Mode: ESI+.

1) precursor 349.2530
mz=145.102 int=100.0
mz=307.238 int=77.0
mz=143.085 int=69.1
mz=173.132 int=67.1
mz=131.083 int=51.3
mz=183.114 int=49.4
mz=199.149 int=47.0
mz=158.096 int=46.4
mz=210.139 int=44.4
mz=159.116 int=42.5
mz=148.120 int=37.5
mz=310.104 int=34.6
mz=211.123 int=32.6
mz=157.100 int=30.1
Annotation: Fragments with one fitting formula: 173.132 C13H17+, 145.102 C11H13+. Eluted at 8.2 min.

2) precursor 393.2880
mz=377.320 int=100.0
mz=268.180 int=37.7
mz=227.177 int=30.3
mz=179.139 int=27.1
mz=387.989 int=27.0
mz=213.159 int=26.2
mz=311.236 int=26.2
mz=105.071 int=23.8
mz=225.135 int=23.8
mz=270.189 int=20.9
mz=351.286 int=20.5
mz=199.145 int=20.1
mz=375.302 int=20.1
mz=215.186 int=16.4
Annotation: No confident match or formula. Eluted at 8.2 min.

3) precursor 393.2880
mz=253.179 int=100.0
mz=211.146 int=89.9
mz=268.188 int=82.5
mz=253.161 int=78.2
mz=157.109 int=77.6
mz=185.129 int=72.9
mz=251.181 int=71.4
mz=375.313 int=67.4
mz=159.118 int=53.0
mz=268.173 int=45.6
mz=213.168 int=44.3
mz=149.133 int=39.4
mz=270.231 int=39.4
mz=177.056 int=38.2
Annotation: Fragments with one fitting formula: 149.133 C11H17+. Eluted at 8.2 min.

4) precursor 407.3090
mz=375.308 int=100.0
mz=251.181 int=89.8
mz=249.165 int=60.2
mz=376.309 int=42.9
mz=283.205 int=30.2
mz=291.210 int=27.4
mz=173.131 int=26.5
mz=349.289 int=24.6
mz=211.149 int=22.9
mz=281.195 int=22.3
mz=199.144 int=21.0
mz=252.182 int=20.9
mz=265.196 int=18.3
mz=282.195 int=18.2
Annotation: No confident match or formula. Eluted at 8.1 min.

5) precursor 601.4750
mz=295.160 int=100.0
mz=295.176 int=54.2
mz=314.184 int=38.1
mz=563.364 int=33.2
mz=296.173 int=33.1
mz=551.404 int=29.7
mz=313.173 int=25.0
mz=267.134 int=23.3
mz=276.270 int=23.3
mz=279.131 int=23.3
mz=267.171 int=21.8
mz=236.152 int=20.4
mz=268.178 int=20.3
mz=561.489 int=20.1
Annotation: No confident match or formula. Eluted at 8.1 min.

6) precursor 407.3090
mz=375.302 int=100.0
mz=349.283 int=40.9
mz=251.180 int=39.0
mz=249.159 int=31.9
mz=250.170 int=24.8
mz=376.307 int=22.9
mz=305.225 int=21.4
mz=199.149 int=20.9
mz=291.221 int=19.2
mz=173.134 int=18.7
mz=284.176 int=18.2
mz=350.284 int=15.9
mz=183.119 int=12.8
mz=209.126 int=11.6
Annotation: No confident match or formula. Eluted at 8.1 min.

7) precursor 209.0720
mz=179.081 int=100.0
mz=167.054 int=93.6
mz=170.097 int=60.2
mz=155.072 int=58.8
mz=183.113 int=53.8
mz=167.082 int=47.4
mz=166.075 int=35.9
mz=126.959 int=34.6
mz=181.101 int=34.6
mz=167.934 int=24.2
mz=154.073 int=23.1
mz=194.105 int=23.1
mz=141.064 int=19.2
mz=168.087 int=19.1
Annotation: No annotation. Eluted at 8.2 min.

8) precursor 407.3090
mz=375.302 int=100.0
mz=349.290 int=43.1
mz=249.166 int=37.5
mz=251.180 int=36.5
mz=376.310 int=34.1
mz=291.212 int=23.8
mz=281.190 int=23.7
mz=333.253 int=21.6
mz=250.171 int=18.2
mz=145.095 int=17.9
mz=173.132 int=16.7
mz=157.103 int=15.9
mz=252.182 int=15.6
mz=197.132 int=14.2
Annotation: Not annotated. Eluted at 8.1 min.

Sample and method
Sample origin: Lecanicillium psalliotae
Mass spectrometer: Xevo TQ MS
Study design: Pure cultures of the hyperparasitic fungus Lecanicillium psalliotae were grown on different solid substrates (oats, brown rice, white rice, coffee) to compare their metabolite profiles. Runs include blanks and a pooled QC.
Run details: strain: H35; medium: coffee
Dataset: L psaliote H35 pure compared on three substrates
